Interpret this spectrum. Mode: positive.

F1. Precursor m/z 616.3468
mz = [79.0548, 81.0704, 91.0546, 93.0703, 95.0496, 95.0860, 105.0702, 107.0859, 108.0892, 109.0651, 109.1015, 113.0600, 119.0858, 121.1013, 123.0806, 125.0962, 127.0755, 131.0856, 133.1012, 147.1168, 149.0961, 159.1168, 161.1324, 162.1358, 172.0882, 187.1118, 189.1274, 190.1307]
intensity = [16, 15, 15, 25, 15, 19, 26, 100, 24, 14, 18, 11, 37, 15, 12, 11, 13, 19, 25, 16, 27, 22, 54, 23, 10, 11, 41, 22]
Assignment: Formula candidates: C34H50NO9+ 0.13. Low-mass fragments fit 161.1324 C12H17+, 149.0961 C10H13O+, 119.0858 C9H11+, 107.0859 C8H11+, 105.0702 C8H9+. RT 10.6 min.

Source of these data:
Species: Streptomyces sp. 11-1-2
Acquired on: Q Exactive
Material: agar culture ethyl acetate extract
Medium: yeast extract-malt extract-starch agar
Genotype: wild type
Time: 14 days
Strain: 11-1-2
Dataset: Metabolomics of plant pathogen Streptomyces sp. 11-1-2
Keywords: Streptomyces, Phytotoxin, Plant pathogen, metabolomics
Repository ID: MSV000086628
